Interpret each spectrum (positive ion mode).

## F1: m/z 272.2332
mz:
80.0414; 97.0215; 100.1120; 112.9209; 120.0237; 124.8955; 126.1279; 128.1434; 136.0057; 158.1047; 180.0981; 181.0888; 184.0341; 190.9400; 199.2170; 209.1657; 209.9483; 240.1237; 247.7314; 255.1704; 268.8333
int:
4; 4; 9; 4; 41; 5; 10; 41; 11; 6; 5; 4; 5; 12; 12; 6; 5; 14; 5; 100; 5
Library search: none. No confident formula. By mass alone: 128.1434 C8H18N+, 126.1279 C8H16N+, 100.1120 C6H14N+. Retention time: 50.3 min.

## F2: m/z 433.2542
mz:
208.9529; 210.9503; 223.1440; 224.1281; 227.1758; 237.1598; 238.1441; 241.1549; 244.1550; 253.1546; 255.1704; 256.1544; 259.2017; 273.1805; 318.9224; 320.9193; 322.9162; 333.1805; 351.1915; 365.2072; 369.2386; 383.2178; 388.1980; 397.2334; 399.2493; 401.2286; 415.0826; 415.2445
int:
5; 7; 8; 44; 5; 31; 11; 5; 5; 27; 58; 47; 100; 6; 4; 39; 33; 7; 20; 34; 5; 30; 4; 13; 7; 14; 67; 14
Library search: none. No confident formula. Precursor loses H2O to 415.2445, CH4O to 401.2286, 2 H2O to 397.2334. Retention time: 49.4 min.

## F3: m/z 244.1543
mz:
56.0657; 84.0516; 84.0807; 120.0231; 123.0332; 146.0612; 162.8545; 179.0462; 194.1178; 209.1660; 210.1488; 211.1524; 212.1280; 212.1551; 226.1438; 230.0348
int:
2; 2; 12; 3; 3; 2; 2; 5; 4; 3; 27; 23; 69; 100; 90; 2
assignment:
-; -; C5H10N+; -; -; -; -; -; C11H16NO2+ (loss of CH6O2); -; -; -; C11H18NO3+ (loss of CH4O); -; C12H20NO3+ (loss of H2O); -
Ion formula C12H22NO4+; adduct and structure open. Retention time: 49.3 min.

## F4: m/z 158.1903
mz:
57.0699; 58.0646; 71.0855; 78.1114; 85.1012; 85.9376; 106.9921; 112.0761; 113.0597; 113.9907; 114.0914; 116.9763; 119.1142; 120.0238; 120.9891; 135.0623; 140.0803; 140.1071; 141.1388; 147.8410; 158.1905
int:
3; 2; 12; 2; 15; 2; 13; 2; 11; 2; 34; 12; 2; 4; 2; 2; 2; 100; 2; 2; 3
Best ion formula, uncertain: C10H24N+. Some main peaks are unassigned, so the spectrum may be mixed. Retention time: 50.5 min.

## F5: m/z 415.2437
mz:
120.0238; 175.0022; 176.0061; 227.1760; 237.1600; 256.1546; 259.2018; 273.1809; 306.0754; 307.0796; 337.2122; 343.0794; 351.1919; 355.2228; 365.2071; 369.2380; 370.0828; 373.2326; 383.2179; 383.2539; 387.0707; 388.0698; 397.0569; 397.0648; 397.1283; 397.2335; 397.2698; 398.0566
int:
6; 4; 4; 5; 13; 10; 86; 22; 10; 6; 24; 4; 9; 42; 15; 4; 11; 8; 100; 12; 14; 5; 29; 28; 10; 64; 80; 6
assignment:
-; -; -; C12H23N2O2+; C13H21N2O2+; C13H22NO4+; C13H27N2O3+; C13H25N2O4+; -; -; C18H29N2O4+ (loss of C2H6O3); -; C18H27N2O5+ (loss of C2H8O2); C18H31N2O5+ (loss of C2H4O2); C19H29N2O5+ (loss of CH6O2); -; -; C18H33N2O6+ (loss of C2H2O); C19H31N2O6+ (loss of CH4O); -; -; -; -; -; -; C20H33N2O6+ (loss of H2O); -; -
Ion C20H35N2O7+, likely [M+H]+ of C20H34N2O7; structure open. This scan alone may not settle the call. Retention time: 51.4 min.

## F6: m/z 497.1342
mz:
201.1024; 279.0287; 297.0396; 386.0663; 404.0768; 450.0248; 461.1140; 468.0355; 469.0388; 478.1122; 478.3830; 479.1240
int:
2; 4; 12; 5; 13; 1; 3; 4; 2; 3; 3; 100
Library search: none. Tentative formulas, best first: C28H21N2O7+ 0.42; C20H25N4O9S+ 0.11. Precursor loses H2O to 479.1240. Retention time: 48.8 min.

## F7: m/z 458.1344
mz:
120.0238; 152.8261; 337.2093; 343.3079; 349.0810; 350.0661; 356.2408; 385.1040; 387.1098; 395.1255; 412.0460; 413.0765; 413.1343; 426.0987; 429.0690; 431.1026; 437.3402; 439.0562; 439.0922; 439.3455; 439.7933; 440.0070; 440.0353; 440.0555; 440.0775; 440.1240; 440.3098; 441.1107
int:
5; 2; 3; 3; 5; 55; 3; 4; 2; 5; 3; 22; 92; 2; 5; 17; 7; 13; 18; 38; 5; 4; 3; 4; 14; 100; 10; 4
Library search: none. Tentative formulas, best first: C25H20N3O6+ 0.76. If right, neutral C25H19N3O6, [M+H]+. Under C25H20N3O6+: assigned ions: 441.1107 C25H17N2O6+, 440.1240 C25H18N3O5+, 413.0765 C23H13N2O6+, 350.0661 C19H12NO6+, 349.0810 C19H13N2O5+. Precursor loses H2O to 440.1240, C2H7N to 413.0765. Retention time: 50.6 min.

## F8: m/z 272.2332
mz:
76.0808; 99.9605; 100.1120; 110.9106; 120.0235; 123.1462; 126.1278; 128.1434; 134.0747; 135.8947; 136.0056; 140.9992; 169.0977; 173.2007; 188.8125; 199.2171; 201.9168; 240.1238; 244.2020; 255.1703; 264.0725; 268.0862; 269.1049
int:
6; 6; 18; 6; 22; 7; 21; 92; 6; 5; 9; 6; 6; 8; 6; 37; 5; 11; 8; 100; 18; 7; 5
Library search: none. No confident formula. By mass alone: 173.2007 C10H25N2+, 128.1434 C8H18N+, 126.1278 C8H16N+, 100.1120 C6H14N+. Retention time: 51.3 min.

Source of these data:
Source given for the study: environmental samples
Instrument: LTQ Orbitrap Velos Pro
Time: day 7
Health: hydraulic fracturing unimpacted
Setting: East Elk stream
Microcosm type: biotic
Material: stream water
Treatment: DBNPA biocide
Data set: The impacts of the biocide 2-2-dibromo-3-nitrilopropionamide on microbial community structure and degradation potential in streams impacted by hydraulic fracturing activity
